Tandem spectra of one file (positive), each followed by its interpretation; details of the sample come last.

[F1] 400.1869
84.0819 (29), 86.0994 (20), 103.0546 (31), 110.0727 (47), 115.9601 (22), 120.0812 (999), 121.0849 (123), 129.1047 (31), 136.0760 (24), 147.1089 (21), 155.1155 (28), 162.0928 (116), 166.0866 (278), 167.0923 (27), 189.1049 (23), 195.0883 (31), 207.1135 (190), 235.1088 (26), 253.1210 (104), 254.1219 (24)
Likely Phe-Ser-Phe, NC(Cc1ccccc1)C(=O)NC(CO)C(=O)NC(Cc1ccccc1)C(=O)O or a close isomer (C21H25N3O5, [M+H]+). tR 200 s.
Chance of each structure for C21H25N3O5 [M+H]+: Phe-Ser-Phe, NC(Cc1ccccc1)C(=O)NC(CO)C(=O)NC(Cc1ccccc1)C(=O)O 75% | other 25%
Peak assignments: 120.0812: C8H10N+ | 162.0928: C10H12NO+ | 166.0866: C9H12NO2+ | 207.1135: C11H15N2O2+ | 253.1210: C15H15N3O+•

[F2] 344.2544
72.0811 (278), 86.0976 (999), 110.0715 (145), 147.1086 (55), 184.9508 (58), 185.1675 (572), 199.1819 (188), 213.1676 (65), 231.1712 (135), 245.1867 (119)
[M+H]+ of C17H33N3O4; a weak lead is Val-Leu-Ile, CCC(C)C(NC(=O)C(CC(C)C)NC(=O)C(N)C(C)C)C(=O)O or something close to it. tR 202 s.
Chance of each structure for C17H33N3O4 [M+H]+: Val-Ile-Ile, CCC(C)C(NC(=O)C(NC(=O)C(N)C(C)C)C(C)CC)C(=O)O 6% | Val-Ile-Leu, CCC(C)C(NC(=O)C(N)C(C)C)C(=O)NC(CC(C)C)C(=O)O 4% | Val-Leu-Ile, CCC(C)C(NC(=O)C(CC(C)C)NC(=O)C(N)C(C)C)C(=O)O 3% | other 87%
Peak assignments: 72.0811: C4H10N+ | 86.0976: C5H12N+ | 110.0715: C5H8N3+ | 199.1819: C11H23N2O+ | 231.1712: C11H23N2O3+ | 245.1867: C12H25N2O3+ loss of C5H9NO

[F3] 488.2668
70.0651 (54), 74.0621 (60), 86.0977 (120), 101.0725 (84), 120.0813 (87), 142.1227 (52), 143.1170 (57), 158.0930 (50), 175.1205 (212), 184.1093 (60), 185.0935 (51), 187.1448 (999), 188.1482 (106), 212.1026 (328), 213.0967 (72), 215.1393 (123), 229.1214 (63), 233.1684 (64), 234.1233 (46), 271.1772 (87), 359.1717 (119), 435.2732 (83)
Small ions: 120.0813 C8H10N+, 86.0977 C5H12N+, 70.0651 C4H8N+. tR 202 s.

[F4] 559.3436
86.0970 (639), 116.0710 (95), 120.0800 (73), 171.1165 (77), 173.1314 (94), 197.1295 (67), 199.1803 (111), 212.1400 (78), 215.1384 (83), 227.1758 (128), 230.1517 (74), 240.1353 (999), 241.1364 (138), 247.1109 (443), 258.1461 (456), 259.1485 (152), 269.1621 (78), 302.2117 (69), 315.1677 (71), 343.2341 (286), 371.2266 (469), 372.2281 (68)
Likely formula C25H46N6O8 ([M+H]+, ion C25H47N6O8+). A better scan would help confirm this. tR 208 s.
Peak assignments: 86.0970: C5H12N+ | 116.0710: C5H10NO2+ | 171.1165: C13H15+ | 197.1295: C10H17N2O2+ | 199.1803: C11H23N2O+ | 212.1400: C10H18N3O2+ | 227.1758: C12H23N2O2+ | 230.1517: C10H20N3O3+ | 240.1353: C11H18N3O3+ | 247.1109: C16H13N3+• | 258.1461: C11H20N3O4+ | 302.2117: C19H28NO2+ | 315.1677: C13H23N4O5+ | 343.2341: C16H31N4O4+ | 371.2266: C12H31N6O7+

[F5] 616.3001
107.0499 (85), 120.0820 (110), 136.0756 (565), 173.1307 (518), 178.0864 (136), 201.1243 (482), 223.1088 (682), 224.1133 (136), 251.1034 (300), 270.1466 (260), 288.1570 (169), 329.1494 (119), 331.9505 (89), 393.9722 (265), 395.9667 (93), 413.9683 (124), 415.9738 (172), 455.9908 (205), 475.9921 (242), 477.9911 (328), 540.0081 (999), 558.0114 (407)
Tentative composition C30H42N5O9+. Much of the strong signal is not assigned to this ion. tR 217 s.

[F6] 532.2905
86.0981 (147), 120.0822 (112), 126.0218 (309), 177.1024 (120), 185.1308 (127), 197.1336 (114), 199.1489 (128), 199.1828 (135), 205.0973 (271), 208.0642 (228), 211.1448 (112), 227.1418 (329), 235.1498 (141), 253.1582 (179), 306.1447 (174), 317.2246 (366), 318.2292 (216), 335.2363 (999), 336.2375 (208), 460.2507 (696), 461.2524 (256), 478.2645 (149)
Small ions: 120.0822 C8H10N+. tR 225 s.

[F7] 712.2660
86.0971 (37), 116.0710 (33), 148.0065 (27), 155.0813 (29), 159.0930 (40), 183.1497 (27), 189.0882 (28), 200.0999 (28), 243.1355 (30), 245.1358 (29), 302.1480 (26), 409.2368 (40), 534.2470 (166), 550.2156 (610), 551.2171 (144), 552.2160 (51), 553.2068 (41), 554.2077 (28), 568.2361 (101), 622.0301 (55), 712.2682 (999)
Mass differences fit C6H10O5 to 550.2156. Small ions: 116.0710 C5H10NO2+, 86.0971 C5H12N+. tR 240 s.

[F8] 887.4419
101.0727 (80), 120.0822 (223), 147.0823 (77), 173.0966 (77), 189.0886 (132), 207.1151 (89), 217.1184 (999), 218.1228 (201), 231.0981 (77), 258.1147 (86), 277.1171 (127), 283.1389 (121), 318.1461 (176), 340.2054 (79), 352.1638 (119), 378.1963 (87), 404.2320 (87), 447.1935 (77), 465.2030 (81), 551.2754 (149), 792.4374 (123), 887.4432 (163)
Small ions: 120.0822 C8H10N+. tR 241 s.

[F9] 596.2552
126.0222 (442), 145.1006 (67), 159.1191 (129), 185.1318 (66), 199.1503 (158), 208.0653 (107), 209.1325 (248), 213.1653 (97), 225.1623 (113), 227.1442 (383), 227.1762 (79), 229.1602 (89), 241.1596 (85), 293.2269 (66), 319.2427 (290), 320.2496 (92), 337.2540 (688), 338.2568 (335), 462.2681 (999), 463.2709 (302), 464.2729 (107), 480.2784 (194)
[M+H]+ of C26H45NO10S2; a weak lead is 3-Sulfocholyltaurine, CC(CCC(=O)NCCS(=O)(=O)O)C1CCC2C3C(O)CC4CC(OS(=O)(=O)O)CCC4(C)C3CC(O)C12C or something close to it. tR 246 s.
Chance of each structure for C26H45NO10S2 [M+H]+: 3-Sulfocholyltaurine, CC(CCC(=O)NCCS(=O)(=O)O)C1CCC2C3C(O)CC4CC(OS(=O)(=O)O)CCC4(C)C3CC(O)C12C 40% | CC(CCC(=O)NCCS(=O)(=O)O)C1CCC2C3C(OS(=O)(=O)O)CC4CC(O)CCC4(C)C3CC(O)C12C 13% | CC(CCC(=O)NCCS(=O)(=O)O)C1CCC2C3C(OS(=O)(=O)O)C(O)C4CC(O)CCC4(C)C3CCC12C 6% | other 41%
Peak assignments: 126.0222: C2H8NO3S+ | 208.0653: C7H14NO4S+ | 209.1325: C16H17+ | 213.1653: C16H21+ | 227.1442: C16H19O+ | 229.1602: C16H21O+ | 241.1596: C17H21O+ | 293.2269: C22H29+ | 319.2427: C24H31+ | 337.2540: C24H33O+

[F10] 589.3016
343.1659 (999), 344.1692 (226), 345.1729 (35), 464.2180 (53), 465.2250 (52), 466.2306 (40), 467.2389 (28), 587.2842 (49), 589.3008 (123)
[M+H]+ of C33H40N4O6; best candidate, uncertain: C=CC1=C(C)C(CC2=NC(=Cc3[nH]c(CC4NC(=O)C(C)=C4CC)c(C)c3CCC(=O)O)C(CCC(=O)O)=C2C)NC1=O. tR 251 s.
Chance of each structure for C33H40N4O6 [M+H]+: C=CC1=C(C)C(CC2=NC(=Cc3[nH]c(CC4NC(=O)C(C)=C4CC)c(C)c3CCC(=O)O)C(CCC(=O)O)=C2C)NC1=O 59% | other 41%
Peak assignments: 343.1659: C19H23N2O4+ | 464.2180: C26H30N3O5+ | 589.3008: precursor

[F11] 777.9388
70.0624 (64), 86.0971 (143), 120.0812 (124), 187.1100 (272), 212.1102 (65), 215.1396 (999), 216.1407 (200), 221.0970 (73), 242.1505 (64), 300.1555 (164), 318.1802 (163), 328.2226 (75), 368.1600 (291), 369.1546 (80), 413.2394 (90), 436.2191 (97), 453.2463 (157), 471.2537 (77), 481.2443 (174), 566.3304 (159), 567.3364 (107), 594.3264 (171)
Small ions: 120.0812 C8H10N+, 86.0971 C5H12N+. tR 251 s.

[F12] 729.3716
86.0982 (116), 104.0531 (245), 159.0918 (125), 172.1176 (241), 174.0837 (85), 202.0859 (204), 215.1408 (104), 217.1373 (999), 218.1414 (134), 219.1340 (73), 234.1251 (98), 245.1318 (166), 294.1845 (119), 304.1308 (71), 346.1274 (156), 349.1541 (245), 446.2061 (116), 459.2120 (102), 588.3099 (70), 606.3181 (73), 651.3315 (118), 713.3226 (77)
Small ions: 159.0918 C10H11N2+. tR 259 s.

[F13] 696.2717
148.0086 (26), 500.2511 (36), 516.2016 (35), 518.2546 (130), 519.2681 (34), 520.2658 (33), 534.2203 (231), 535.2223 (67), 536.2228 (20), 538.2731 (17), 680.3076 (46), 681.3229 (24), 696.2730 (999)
Candidate ion formulas, none certain: C29H46NO18+ (80% of fragment height). Mass differences fit C6H10O5 to 534.2203. tR 261 s.

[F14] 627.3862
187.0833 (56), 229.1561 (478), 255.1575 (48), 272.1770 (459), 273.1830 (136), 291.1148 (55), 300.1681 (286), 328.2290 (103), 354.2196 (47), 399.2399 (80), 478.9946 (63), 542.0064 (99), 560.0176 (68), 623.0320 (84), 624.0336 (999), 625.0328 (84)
Likely formula C33H50N6O6 ([M+H]+, ion C33H51N6O6+). tR 262 s.
Peak assignments: 187.0833: C6H11N4O3+ | 229.1561: C11H21N2O3+ | 272.1770: C16H22N3O+ | 291.1148: C18H15N2O2+ | 300.1681: C12H22N5O4+ | 328.2290: C21H30NO2+ | 354.2196: C21H28N3O2+ | 399.2399: C22H31N4O3+

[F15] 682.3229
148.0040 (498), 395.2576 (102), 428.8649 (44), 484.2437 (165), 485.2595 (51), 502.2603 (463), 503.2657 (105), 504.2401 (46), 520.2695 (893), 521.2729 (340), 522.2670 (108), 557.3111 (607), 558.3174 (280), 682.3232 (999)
Likely formula C32H53NO11S ([M+Na]+, ion C32H53NNaO11S+). tR 277 s.
Chance of each structure for C32H53NO11S [M+Na]+: CC(CCC(=O)NCCS(=O)(=O)O)C1CCC2C3C(=O)CC4CC(OC5OC(CO)C(O)C(O)C5O)CCC4(C)C3CCC12C (in silico) 14% | CC(CCC(=O)NCCS(=O)(=O)O)C1CCC2C3C(OC4OC(CO)C(O)C(O)C4O)CC4CC(=O)CCC4(C)C3CCC12C (in silico) 4% | other 82%
Peak assignments: 395.2576: C24H36NaO3+ | 485.2595: C25H41O7S+ | 502.2603: C26H41NNaO5S+ | 682.3232: precursor

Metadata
Organism: Acinonyx jubatus
Mass spectrometer: maXis
Study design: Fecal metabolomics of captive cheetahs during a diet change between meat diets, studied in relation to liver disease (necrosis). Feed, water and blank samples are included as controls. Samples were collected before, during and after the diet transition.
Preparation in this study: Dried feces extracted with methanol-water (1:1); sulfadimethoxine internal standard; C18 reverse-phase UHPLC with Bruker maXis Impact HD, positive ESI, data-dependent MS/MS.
Method: C18 positive ESI maXis
Health: healthy
Treatment: diet change to new meat diet
Material: feces
Title: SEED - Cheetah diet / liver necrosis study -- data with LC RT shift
